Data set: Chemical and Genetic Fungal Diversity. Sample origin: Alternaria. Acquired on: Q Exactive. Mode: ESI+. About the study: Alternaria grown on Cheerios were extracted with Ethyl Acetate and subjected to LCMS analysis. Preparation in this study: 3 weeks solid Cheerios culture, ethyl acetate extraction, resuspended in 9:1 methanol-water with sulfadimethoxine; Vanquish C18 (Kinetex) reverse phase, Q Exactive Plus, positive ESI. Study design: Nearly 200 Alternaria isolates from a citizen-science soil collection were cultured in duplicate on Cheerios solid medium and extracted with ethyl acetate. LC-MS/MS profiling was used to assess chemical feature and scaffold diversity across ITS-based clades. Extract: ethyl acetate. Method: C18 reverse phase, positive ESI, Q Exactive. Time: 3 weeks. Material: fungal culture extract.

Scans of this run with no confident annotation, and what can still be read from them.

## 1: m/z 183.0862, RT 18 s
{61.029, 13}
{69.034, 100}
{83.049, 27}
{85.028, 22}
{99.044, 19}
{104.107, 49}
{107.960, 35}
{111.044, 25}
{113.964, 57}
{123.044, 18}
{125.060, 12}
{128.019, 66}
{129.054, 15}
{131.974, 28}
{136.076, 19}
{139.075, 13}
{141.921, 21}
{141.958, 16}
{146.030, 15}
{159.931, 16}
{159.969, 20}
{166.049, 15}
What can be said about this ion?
C6H15O6+; most likely C6H14O6 as [M+H]+. No structure assigned. Much of the strong signal is not assigned to this ion.

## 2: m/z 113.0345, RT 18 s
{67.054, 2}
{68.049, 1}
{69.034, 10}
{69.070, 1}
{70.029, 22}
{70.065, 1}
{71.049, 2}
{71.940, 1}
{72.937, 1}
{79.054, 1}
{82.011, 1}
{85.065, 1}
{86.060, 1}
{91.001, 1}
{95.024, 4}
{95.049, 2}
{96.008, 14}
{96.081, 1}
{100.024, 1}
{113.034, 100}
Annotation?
C4H5N2O2+; most likely C4H4N2O2 as [M+H]+. No structure assigned. This scan alone may not settle the call.
Peak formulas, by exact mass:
70.029 = C3H4NO+
95.024 = C4H3N2O+
96.008 = C4H2NO2+
113.034 = C4H5N2O2+ (precursor)
Candidates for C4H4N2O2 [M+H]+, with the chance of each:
Uracil, O=c1cc[nH]c(=O)[nH]1 (0.24)
4-iminooxazin-3-one, N=c1cco[nH]c1=O (0.05)
not listed (0.71)

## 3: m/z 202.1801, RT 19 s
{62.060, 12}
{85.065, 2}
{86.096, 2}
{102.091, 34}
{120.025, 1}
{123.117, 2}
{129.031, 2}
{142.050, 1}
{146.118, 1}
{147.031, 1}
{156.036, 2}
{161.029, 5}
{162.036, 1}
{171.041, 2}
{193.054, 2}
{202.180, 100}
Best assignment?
Composition C11H24NO2+; not identified further. This scan alone may not settle the call.
Peak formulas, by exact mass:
62.060 = C2H8NO+
85.065 = C5H9O+
86.096 = C5H12N+
102.091 = C5H12NO+
123.117 = C9H15+
146.118 = C7H16NO2+
202.180 = C11H24NO2+ (precursor)
Candidates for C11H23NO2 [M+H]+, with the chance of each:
4-Hydroxy-1-(2-hydroxyethyl)-2,2,6,6-tetramethylpiperidine, CC1(C)CC(O)CC(C)(C)N1CCO (0.29)
not listed (0.71)

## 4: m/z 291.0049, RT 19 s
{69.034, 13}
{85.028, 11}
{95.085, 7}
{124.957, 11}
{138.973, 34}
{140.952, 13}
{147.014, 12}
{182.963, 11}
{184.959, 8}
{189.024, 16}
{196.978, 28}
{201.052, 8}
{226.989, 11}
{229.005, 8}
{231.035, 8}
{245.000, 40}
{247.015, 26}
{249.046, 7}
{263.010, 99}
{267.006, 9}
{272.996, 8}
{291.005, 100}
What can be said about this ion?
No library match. Formula: undetermined. Precursor loses CO to 263.010, CO2 to 247.015, CH2O2 to 245.000, CH2O2 + H2O to 226.989. Low-mass fragments fit 85.028 C4H5O2+, 69.034 C4H5O+.

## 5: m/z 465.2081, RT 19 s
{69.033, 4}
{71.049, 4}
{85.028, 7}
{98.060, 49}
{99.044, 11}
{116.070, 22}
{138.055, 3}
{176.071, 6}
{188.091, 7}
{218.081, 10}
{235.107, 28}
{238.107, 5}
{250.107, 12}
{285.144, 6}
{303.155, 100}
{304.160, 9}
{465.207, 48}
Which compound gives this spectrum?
Tentatively COC1=C(NC(CCC(N)=O)COC2OC(CO)C(O)C(O)C2O)CC(O)(CO)CC1=O or a related isomer (C19H32N2O11, [M+H]+).
Peak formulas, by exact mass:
71.049 = C4H7O+
85.028 = C4H5O2+
98.060 = C5H8NO+
99.044 = C5H7O2+
116.070 = C5H10NO2+
176.071 = C10H10NO2+
188.091 = C8H14NO4+
218.081 = C12H12NO3+
235.107 = C12H15N2O3+
238.107 = C12H16NO4+
250.107 = C13H16NO4+
285.144 = C13H21N2O5+
303.155 = C13H23N2O6+
465.207 = C19H33N2O11+ (precursor)
Candidates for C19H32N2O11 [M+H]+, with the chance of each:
COC1=C(NC(CCC(N)=O)COC2OC(CO)C(O)C(O)C2O)CC(O)(CO)CC1=O (0.26)
COC1=C(NC(CCC(N)=O)COC2C(CO)OC(O)C(O)C2O)CC(O)(CO)CC1=O (0.13)
not listed (0.61)

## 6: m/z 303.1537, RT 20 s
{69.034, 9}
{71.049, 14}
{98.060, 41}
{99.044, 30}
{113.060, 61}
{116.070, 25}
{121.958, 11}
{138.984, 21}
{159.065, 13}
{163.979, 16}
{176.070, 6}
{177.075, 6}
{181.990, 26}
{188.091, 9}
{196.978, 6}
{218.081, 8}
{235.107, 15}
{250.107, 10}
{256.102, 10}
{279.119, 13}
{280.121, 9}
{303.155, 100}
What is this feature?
Best ion formula, uncertain: C13H23N2O6+. This scan alone may not settle the call.
Peak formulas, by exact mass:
69.034 = C4H5O+
71.049 = C4H7O+
98.060 = C5H8NO+
99.044 = C5H7O2+
113.060 = C6H9O2+
116.070 = C5H10NO2+
159.065 = C7H11O4+
176.070 = C10H10NO2+
177.075 = C7H13O5+
188.091 = C8H14NO4+
218.081 = C12H12NO3+
235.107 = C12H15N2O3+
250.107 = C13H16NO4+
303.155 = C13H23N2O6+ (precursor)

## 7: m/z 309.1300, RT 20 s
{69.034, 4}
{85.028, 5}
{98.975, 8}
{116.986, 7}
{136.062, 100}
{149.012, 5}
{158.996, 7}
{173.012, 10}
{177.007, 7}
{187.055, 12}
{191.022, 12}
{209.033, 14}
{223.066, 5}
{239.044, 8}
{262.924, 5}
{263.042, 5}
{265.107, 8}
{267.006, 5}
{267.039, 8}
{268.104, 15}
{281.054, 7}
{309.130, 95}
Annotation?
C12H17N6O4+; most likely C12H16N6O4 as [M+H]+. No structure assigned. This scan alone may not settle the call.
Peak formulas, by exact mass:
69.034 = C4H5O+
85.028 = C4H5O2+
136.062 = C5H6N5+
268.104 = C10H14N5O4+
309.130 = C12H17N6O4+ (precursor)
Candidates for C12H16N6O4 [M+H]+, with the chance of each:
NECA, CCNC(=O)C1OC(n2cnc3c(N)ncnc32)C(O)C1O (0.22)
not listed (0.78)

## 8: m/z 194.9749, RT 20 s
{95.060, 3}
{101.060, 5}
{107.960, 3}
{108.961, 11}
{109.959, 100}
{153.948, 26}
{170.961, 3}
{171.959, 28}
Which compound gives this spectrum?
Likely inorganic or metal-containing ion.

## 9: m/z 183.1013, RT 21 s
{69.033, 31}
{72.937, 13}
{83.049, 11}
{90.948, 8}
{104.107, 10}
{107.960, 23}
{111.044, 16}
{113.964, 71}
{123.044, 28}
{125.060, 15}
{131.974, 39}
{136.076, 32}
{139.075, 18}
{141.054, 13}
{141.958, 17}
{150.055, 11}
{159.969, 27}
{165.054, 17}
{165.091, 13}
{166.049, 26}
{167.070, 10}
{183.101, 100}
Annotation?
C10H15O3+; most likely C10H14O3 as [M+H]+. No structure assigned. Much of the strong signal is not assigned to this ion.

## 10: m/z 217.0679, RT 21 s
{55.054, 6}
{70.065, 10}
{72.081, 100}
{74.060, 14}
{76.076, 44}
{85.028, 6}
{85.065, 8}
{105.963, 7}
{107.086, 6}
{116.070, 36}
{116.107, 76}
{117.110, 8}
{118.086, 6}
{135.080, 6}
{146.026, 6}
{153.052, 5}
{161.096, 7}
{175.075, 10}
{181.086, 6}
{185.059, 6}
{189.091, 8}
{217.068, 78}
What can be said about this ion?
Best ion formula, uncertain: C7H14NaO6+. This scan alone may not settle the call.

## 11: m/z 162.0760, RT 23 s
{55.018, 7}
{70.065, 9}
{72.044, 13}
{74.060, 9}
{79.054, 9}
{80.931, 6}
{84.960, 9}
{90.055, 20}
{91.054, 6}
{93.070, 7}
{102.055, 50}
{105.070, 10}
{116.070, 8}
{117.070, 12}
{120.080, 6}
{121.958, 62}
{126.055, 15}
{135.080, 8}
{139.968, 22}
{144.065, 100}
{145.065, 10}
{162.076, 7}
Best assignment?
C6H12NO4+; most likely C6H11NO4 as [M+H]+. No structure assigned.
Peak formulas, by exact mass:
55.018 = C3H3O+
70.065 = C4H8N+
72.044 = C3H6NO+
74.060 = C3H8NO+
90.055 = C3H8NO2+
102.055 = C4H8NO2+
116.070 = C5H10NO2+
126.055 = C6H8NO2+
144.065 = C6H10NO3+
162.076 = C6H12NO4+ (precursor)

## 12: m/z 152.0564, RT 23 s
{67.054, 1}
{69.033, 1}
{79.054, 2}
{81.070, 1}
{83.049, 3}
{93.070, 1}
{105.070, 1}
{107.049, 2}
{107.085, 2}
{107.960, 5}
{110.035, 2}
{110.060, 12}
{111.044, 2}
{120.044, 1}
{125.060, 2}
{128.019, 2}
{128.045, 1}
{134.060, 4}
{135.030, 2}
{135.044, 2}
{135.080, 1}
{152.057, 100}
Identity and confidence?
Best ion formula, uncertain: C5H6N5O+.

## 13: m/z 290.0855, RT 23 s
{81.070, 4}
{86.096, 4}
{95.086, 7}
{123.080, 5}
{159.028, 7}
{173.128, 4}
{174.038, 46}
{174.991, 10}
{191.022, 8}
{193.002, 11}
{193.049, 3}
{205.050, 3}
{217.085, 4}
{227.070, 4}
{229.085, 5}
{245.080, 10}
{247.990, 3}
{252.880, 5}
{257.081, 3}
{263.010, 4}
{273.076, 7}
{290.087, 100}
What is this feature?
Best ion formula, uncertain: C10H13N5NaO4+.
Peak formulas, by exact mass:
81.070 = C6H9+
95.086 = C7H11+
159.028 = C5H4N4NaO+
174.038 = C5H5N5NaO+
290.087 = C10H13N5NaO4+ (precursor)
Candidates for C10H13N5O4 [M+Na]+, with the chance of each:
2'-Deoxyguanosine, N=c1nc(O)c2ncn(C3CC(O)C(CO)O3)c2[nH]1 (0.26)
8-Oxo-2-deoxyadenosine, Nc1ncnc2c1[nH]c(=O)n2C1CC(O)C(CO)O1 (0.06)
Nc1nc(=O)c2ncn(C3OC(CO)CC3O)c2[nH]1 (0.06)
not listed (0.62)

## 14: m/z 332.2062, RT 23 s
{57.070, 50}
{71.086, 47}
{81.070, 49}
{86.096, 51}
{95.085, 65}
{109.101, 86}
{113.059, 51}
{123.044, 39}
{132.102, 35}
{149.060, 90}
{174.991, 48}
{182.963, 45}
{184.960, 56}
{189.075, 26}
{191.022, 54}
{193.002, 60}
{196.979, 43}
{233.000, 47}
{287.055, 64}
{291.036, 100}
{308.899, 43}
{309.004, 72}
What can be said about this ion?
Best ion formula, uncertain: C16H30NO6+. This scan alone may not settle the call.

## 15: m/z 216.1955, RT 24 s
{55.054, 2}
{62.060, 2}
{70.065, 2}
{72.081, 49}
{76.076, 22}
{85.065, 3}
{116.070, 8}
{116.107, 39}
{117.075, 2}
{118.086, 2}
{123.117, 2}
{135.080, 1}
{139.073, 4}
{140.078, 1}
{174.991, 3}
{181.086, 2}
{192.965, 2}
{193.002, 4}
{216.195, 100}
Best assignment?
C12H26NO2+; most likely C12H25NO2 as [M+H]+. No structure assigned. This scan alone may not settle the call.
Peak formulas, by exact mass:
55.054 = C4H7+
70.065 = C4H8N+
72.081 = C4H10N+
76.076 = C3H10NO+
85.065 = C5H9O+
116.070 = C5H10NO2+
116.107 = C6H14NO+
216.195 = C12H26NO2+ (precursor)
Candidates, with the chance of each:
1-(2-hydroxypropyl)-2,2,6,6-tetramethylpiperidin-4-ol, CC(O)CN1C(C)(C)CC(O)CC1(C)C as [M+H]+ (0.13)
1-(3-hydroxypropyl)-2,2,6,6-tetramethylpiperidin-4-ol, CC1(C)CC(O)CC(C)(C)N1CCCO as [M+H]+ (in silico) (0.08)
CC1(C)CC(O)CC(C)(C)[N+]1(C)CCO as [M]+ (0.03)
not listed (0.76)

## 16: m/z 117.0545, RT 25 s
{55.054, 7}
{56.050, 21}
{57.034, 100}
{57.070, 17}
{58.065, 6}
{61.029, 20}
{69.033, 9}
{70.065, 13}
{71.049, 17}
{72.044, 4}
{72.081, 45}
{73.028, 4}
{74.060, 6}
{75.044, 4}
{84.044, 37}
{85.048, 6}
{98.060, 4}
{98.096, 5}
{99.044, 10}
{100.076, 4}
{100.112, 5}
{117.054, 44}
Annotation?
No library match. Formula: undetermined. Precursor loses CH2O2 to 71.049, C2H4O2 to 57.034. Low-mass fragments fit 99.044 C5H7O2+, 71.049 C4H7O+, 69.033 C4H5O+, 61.029 C2H5O2+, 57.070 C4H9+, 57.034 C3H5O+, 56.050 C3H6N+, 55.054 C4H7+.

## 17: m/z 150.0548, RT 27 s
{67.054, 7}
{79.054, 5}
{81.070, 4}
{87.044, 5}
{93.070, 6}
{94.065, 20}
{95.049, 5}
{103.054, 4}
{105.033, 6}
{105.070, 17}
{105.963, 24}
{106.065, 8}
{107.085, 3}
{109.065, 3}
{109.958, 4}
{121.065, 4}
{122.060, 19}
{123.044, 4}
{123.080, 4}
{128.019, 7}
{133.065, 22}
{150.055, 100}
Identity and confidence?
Composition C8H8NO2+; not identified further.

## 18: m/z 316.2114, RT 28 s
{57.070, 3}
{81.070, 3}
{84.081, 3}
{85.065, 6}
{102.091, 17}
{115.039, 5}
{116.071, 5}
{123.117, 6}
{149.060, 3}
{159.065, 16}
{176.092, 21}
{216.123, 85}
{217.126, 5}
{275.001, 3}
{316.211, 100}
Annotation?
[M+H]+ of C16H29NO5; best candidate, uncertain: COC(=O)CCC(=O)OCCN1C(C)(C)CC(O)CC1(C)C.
Peak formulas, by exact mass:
57.070 = C4H9+
84.081 = C5H10N+
85.065 = C5H9O+
102.091 = C5H12NO+
115.039 = C5H7O3+
116.071 = C5H10NO2+
123.117 = C9H15+
159.065 = C7H11O4+
176.092 = C7H14NO4+
216.123 = C10H18NO4+
316.211 = C16H30NO5+ (precursor)
Candidates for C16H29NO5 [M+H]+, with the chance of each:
COC(=O)CCC(=O)OCCN1C(C)(C)CC(O)CC1(C)C (0.63)
C=C(CC(=O)OC)OOCCN1C(C)(C)CC(O)CC1(C)C (0.06)
COC(=O)CCC(=O)OCCN1C(C)(C)CCC(O)C1(C)C (0.03)
not listed (0.28)

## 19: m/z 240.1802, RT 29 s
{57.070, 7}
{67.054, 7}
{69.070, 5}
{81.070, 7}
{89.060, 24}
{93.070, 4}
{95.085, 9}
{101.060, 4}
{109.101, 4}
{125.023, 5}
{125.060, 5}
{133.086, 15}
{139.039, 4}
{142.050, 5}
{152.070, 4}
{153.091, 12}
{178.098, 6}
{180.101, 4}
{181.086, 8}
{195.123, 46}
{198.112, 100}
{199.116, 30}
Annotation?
Best ion formula, uncertain: C10H26NO5+. This scan alone may not settle the call. Much of the strong signal is not assigned to this ion.

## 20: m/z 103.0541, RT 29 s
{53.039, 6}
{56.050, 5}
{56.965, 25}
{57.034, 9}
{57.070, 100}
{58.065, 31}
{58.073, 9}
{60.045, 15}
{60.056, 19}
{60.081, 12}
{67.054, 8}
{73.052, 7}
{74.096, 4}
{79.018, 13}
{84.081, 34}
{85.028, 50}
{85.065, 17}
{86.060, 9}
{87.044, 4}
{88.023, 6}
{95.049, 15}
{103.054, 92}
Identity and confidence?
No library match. Formula: undetermined.

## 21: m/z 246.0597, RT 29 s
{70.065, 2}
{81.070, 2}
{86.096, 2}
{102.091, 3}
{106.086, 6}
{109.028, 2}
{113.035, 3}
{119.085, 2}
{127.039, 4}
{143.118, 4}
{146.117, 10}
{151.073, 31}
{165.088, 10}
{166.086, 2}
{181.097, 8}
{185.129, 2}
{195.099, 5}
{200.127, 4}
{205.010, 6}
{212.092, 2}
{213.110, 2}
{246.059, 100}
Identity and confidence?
Best ion formula, uncertain: C8H9N5NaO3+. This ion alone may not settle the call.

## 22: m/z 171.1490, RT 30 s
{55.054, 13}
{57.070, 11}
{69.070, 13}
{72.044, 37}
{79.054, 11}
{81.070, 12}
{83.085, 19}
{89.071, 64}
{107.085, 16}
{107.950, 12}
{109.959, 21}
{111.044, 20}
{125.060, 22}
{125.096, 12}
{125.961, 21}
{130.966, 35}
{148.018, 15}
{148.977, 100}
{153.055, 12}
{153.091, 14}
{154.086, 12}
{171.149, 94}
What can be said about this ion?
Best ion formula, uncertain: C9H19N2O+.
